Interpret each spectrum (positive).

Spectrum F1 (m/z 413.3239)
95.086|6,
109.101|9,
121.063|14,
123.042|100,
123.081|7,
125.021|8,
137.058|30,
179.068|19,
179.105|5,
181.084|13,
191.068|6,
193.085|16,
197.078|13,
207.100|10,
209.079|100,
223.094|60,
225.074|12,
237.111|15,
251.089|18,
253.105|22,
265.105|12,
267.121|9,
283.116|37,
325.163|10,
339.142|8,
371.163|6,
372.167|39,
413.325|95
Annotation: Tentative composition C22H46NaO5+. Another ion of the same compound would help confirm this. RT = 11.4 min

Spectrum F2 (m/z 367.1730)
109.101|5 C8H13+,
121.063|20 C6H10NaO+,
123.042|86 C5H8NaO2+,
123.080|8,
125.021|14 C4H6NaO3+,
137.057|72 C6H10NaO2+,
164.081|6,
165.053|6 C7H10NaO3+,
177.088|10 C9H14NaO2+,
179.068|45 C8H12NaO3+,
181.083|11 C8H14NaO3+,
193.084|24 C9H14NaO3+,
195.099|16 C9H16NaO3+,
197.078|5 C8H14NaO4+,
209.079|11 C9H14NaO4+,
221.115|6 C11H18NaO3+,
223.094|9 C10H16NaO4+,
235.095|9 C11H16NaO4+,
235.131|10 C12H20NaO3+,
237.110|100 C11H18NaO4+,
249.110|10 C12H18NaO4+,
251.126|6 C12H20NaO4+,
265.142|9 C13H22NaO4+,
279.157|9 C14H24NaO4+,
293.137|20 C14H22NaO5+,
309.131|16 C14H22NaO6+,
309.168|17 C15H26NaO5+,
367.172|81 precursor
Annotation: C17H28NaO7+; most likely C17H28O7 as [M+Na]+. No structure assigned. RT = 11.4 min

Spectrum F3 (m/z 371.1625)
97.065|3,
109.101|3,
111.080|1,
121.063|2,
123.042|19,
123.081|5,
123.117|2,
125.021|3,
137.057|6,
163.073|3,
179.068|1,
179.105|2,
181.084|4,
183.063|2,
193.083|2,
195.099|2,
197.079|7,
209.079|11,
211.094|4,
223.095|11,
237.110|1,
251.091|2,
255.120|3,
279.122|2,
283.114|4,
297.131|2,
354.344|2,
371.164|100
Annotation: Reads as siloxane background ion. This scan alone may not settle the call. RT = 11.4 min

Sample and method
Source given for the study: environmental samples
Instrument: Q Exactive
Preparation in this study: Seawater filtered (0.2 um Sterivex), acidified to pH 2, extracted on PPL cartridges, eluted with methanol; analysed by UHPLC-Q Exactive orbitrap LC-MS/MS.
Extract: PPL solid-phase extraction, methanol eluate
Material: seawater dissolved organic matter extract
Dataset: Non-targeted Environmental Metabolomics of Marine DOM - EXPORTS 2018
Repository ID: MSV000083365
